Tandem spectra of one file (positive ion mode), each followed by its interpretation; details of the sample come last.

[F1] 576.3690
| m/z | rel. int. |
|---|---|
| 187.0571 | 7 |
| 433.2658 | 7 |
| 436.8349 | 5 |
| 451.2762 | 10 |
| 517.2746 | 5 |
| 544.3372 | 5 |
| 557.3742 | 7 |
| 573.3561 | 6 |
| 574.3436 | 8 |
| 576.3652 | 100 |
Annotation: The ion is C34H51NNaO5+. This ion alone may not settle the call. Elutes at 6.9 min.

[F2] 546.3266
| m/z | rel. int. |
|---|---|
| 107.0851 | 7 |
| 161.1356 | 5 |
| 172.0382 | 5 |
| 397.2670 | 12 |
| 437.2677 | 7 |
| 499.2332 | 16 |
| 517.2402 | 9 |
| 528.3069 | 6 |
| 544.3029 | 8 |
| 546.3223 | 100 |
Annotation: Neutral losses: H2O to 528.3069. Fragments with one fitting formula: 107.0851 C8H11+. Formula: undetermined. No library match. Elutes at 5.9 min.

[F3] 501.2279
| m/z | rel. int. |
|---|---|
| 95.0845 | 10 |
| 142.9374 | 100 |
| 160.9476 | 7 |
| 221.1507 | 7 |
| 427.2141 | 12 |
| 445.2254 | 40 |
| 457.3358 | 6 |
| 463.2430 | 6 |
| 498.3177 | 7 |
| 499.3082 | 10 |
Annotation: Fragments with one fitting formula: 95.0845 C7H11+. Formula: undetermined. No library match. Elutes at 5.7 min.

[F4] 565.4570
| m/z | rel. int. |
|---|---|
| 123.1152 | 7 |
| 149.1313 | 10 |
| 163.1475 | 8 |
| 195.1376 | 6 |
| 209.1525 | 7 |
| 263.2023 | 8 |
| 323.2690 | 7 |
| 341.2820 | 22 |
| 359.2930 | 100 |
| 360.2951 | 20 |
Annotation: Fragments with one fitting formula: 163.1475 C12H19+, 149.1313 C11H17+, 123.1152 C9H15+. Formula: undetermined. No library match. Elutes at 7.0 min.

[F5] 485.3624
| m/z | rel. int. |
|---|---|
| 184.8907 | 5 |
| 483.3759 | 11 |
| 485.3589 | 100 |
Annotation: The ion is C29H50NaO4+. This ion alone may not settle the call. Elutes at 8.2 min.

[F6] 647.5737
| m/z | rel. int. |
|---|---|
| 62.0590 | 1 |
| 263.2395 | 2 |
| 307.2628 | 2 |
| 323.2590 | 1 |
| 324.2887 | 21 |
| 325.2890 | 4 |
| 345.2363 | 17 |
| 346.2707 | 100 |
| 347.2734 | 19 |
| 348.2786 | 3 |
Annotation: Tentative composition C40H75N2O4+. Elutes at 7.2 min.
Fragment ions: 324.2887 = C20H38NO2+; 346.2707 = C22H36NO2+

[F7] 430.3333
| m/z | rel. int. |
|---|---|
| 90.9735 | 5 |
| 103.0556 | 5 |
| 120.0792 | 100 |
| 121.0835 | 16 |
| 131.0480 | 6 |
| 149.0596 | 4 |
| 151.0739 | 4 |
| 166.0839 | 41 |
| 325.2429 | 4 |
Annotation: Tentatively the lipid FA 18:1 amide of phenylalanine (C27H43NO3, [M+H]+). Elutes at 8.4 min.
Fragment ions: 120.0792 = C8H10N+; 131.0480 = C9H7O+; 151.0739 = C9H11O2+; 166.0839 = C9H12NO2+

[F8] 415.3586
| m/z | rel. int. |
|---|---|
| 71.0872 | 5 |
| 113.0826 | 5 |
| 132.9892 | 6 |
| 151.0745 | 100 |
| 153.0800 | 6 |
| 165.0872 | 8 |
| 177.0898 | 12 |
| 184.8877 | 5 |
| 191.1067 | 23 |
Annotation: Candidate ion formulas, none certain: C28H47O2+ 0.61. If C28H47O2+: main product ions: 177.0898 C11H13O2+, 151.0745 C9H11O2+. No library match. Elutes at 8.6 min.

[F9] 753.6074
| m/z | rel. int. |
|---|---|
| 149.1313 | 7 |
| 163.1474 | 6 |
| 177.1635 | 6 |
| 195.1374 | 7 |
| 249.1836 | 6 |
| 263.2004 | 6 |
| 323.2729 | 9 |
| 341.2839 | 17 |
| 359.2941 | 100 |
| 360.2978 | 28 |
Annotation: The ion is C48H81O6+. Elutes at 6.9 min.

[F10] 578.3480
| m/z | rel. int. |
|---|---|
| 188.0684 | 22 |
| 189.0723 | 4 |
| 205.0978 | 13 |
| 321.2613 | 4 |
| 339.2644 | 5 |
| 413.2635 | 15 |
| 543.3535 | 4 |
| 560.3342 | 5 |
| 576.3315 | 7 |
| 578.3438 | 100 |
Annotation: [M+Na]+ of C33H49NO6; a weak lead is Phe-CA, CC(CCC(=O)NC(Cc1ccccc1)C(=O)O)C1CCC2C3C(O)CC4CC(O)CCC4(C)C3CC(O)C12C or something close to it. Likely class: Steroids and steroid derivatives. Elutes at 5.6 min.
Fragment ions: 188.0684 = C11H10NO2+; 321.2613 = C17H37O5+; 578.3438 = C33H49NNaO6+ precursor

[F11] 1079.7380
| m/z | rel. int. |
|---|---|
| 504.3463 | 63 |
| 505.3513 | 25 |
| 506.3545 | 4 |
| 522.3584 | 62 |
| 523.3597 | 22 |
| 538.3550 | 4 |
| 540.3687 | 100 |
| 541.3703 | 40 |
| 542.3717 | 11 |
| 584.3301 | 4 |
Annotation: The ion is C66H99N2O10+. This ion alone may not settle the call. Much of the strong signal is not assigned to this ion. Elutes at 6.3 min.

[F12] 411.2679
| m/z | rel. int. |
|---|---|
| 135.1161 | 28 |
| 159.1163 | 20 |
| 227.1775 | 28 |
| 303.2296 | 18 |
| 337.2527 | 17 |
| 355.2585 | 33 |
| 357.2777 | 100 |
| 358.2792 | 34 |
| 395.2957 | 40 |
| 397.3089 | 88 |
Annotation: Fragments with one fitting formula: 159.1163 C12H15+, 135.1161 C10H15+. Formula: undetermined. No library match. Elutes at 6.1 min.

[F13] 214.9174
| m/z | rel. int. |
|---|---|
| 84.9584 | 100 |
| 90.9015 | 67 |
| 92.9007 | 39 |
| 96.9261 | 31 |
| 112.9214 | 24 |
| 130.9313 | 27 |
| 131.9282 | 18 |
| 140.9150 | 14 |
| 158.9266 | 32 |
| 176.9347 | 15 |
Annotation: Likely inorganic or metal-containing ion. Elutes at 12.2 min.

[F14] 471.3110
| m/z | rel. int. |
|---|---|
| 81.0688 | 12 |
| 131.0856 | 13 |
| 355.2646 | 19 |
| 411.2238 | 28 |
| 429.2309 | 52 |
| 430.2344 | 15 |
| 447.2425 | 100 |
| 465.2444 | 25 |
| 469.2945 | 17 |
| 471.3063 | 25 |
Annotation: Fragments with one fitting formula: 81.0688 C6H9+. Formula: undetermined. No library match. Elutes at 5.6 min.

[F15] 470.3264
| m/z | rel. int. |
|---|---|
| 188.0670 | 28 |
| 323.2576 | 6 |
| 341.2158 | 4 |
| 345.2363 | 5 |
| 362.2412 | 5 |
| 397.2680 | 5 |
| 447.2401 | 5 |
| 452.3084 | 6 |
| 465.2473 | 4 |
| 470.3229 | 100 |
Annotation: Likely formula C27H45NO4 ([M+Na]+, ion C27H45NNaO4+). A better scan would help confirm this. Elutes at 7.3 min.
Fragment ions: 188.0670 = C9H11NNaO2+; 323.2576 = C20H35O3+; 345.2363 = C20H34NaO3+; 452.3084 = C27H43NNaO3+; 470.3229 = C27H45NNaO4+ precursor

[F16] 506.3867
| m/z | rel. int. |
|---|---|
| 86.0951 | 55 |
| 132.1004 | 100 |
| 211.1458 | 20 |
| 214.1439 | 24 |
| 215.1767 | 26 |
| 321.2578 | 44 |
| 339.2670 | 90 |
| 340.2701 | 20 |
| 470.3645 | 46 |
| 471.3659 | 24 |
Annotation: Likely leucinodeoxycholic acid, CC(C)CC(NC(=O)CCC(C)C1CCC2C3CCC4CC(O)CCC4(C)C3CC(O)C12C)C(=O)O or a close isomer (C30H51NO5, [M+H]+). Elutes at 6.2 min.

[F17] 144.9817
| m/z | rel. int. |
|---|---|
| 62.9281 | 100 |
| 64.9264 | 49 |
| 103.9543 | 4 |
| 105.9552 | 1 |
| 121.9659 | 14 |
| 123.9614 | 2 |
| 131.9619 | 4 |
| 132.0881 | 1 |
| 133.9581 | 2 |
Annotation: Likely inorganic or metal-containing ion. Elutes at 12.1 min.

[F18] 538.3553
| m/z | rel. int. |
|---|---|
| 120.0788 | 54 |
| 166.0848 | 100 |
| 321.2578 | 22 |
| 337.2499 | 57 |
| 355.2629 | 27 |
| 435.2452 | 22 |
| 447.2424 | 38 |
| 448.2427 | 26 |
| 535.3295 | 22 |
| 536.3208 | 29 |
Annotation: The ion is C33H48NO5+. This ion alone may not settle the call. Elutes at 5.6 min.

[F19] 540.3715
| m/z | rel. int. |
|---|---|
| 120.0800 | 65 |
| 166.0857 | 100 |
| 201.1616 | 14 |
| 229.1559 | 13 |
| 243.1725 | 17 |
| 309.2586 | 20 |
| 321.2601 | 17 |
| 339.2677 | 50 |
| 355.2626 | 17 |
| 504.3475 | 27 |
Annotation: [M+H]+ of C33H49NO5; best candidate, uncertain: Phe-DCA, CC(CCC(=O)NC(Cc1ccccc1)C(=O)O)C1CCC2C3CCC4CC(O)CCC4(C)C3CC(O)C12C. Elutes at 5.9 min.
Structure candidates for C33H49NO5 [M+H]+, most likely first: 0.69 Phe-DCA, CC(CCC(=O)NC(Cc1ccccc1)C(=O)O)C1CCC2C3CCC4CC(O)CCC4(C)C3CC(O)C12C; 0.04 Phenylalanine conjugated chenodeoxycholic acid, CC(CCC(=O)NC(Cc1ccccc1)C(=O)O)C1CCC2C3C(O)CC4CC(O)CCC4(C)C3CCC12C; 0.27 other
Fragment ions: 120.0800 = C8H10N+; 166.0857 = C9H12NO2+; 201.1616 = C15H21+; 229.1559 = C16H21O+; 243.1725 = C17H23O+; 321.2601 = C17H37O5+; 339.2677 = C24H35O+; 355.2626 = C24H35O2+

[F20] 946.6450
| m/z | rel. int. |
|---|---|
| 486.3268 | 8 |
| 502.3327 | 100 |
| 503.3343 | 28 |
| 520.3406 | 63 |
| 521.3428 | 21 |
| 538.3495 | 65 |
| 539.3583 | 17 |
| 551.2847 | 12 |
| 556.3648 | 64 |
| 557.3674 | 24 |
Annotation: Likely formula C57H87NO10 ([M+H]+, ion C57H88NO10+). Elutes at 5.6 min.
Structure candidates for C57H87NO10 [M+H]+, most likely first: 0.20 CC(CCC(=O)OC1CCC2(C)C(C1)CC(O)C1C2CC(O)C2(C)C(C(C)CCC(=O)NC(Cc3ccccc3)C(=O)O)CCC12)C1CCC2C3C(O)CC4CC(O)CCC4(C)C3CC(O)C12C (in silico); 0.80 other
Fragment ions: 502.3327 = C26H48NO8+; 538.3495 = C33H48NO5+; 551.2847 = C32H41NO7+•

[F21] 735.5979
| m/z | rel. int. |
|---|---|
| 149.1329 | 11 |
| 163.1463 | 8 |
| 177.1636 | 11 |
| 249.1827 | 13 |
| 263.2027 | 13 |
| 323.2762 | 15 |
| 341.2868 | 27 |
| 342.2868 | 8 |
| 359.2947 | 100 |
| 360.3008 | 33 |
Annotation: Tentative composition C48H79O5+. A better scan would help confirm this. Elutes at 7.0 min.

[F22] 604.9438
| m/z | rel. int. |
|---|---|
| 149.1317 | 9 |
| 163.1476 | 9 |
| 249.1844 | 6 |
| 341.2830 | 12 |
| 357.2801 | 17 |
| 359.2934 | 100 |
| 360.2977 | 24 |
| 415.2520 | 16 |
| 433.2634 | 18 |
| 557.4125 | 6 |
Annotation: Fragments with one fitting formula: 163.1476 C12H19+, 149.1317 C11H17+. Formula: undetermined. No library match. Elutes at 6.9 min.

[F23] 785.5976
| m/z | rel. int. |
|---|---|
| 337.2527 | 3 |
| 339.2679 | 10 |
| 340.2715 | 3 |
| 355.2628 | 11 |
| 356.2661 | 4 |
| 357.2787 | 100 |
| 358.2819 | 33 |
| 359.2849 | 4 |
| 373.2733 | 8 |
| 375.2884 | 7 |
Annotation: The ion is C48H81O8+. A better scan would help confirm this. Elutes at 6.0 min.

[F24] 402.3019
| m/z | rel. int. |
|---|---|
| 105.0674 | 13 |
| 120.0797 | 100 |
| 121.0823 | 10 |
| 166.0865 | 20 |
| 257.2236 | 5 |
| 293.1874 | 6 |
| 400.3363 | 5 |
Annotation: Tentative composition C25H40NO3+. A better scan would help confirm this. Elutes at 7.9 min.
Fragment ions: 120.0797 = C8H10N+; 257.2236 = C19H29+

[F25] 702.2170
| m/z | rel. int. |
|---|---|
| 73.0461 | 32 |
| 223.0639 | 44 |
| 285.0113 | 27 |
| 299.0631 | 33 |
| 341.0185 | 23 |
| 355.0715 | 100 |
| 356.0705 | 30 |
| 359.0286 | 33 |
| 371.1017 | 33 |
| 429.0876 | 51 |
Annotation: Likely siloxane background ion. Elutes at 9.5 min.

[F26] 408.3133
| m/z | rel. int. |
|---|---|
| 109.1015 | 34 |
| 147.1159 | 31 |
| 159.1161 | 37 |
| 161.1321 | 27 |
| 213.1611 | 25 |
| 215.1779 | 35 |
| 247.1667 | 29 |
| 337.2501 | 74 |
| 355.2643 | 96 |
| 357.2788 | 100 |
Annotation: Fragments with one fitting formula: 161.1321 C12H17+, 159.1161 C12H15+, 147.1159 C11H15+. Formula: undetermined. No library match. Elutes at 6.1 min.

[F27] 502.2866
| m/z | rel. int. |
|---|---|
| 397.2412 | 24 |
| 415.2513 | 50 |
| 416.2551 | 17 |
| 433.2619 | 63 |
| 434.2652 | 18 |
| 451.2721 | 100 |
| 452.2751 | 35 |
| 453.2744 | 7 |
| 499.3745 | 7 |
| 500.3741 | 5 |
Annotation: Candidate ion formulas, none certain: C25H44NO7S+ 0.21. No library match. Elutes at 7.0 min.

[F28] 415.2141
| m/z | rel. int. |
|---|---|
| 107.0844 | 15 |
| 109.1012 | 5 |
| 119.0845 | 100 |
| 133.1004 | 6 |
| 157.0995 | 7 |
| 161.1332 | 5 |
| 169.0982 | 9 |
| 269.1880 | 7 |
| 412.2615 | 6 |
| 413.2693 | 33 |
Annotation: Tentative composition C24H31O6+. Elutes at 5.8 min.
Structure candidates for C24H32O7 [M+H-H2O]+, most likely first: 0.30 Gelomulide O, CC(=O)OC1CC(OC(C)=O)C2(C)C(CCC34OC3C3=C(C)C(=O)OC3CC42)C1(C)C; 0.70 other
Fragment ions: 107.0844 = C8H11+; 109.1012 = C8H13+; 119.0845 = C9H11+; 133.1004 = C10H13+; 157.0995 = C12H13+; 269.1880 = C19H25O+

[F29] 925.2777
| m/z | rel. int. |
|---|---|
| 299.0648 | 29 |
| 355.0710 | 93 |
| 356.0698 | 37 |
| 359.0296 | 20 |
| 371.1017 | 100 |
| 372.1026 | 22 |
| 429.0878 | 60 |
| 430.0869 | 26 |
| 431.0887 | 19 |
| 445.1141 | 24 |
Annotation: Likely siloxane background ion. Elutes at 10.9 min.

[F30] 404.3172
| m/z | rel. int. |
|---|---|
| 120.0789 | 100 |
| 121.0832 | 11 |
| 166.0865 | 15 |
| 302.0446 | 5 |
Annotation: [M+H]+ of C25H41NO3; a weak lead is Phe-C16:0, CCCCCCCCCCCCCCCC(=O)NC(Cc1ccccc1)C(=O)O or something close to it. Elutes at 8.3 min.
Structure candidates for C25H41NO3 [M+H]+, most likely first: 0.33 Phe-C16:0, CCCCCCCCCCCCCCCC(=O)NC(Cc1ccccc1)C(=O)O; 0.67 other
Fragment ions: 120.0789 = C8H10N+

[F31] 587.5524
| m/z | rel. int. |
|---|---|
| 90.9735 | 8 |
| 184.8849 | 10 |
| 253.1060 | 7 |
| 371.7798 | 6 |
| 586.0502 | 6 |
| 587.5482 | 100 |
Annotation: The ion is C36H72N2NaO2+. This ion alone may not settle the call. Elutes at 9.8 min.

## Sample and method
Species: Homo sapiens
Mass spectrometer: maXis
Study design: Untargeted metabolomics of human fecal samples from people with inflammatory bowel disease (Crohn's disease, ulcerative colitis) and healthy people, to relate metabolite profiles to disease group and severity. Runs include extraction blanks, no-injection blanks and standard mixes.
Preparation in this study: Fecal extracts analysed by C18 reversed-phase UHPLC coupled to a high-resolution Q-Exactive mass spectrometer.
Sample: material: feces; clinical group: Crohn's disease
Title: IBD Severity Part 2 Human Samples
MassIVE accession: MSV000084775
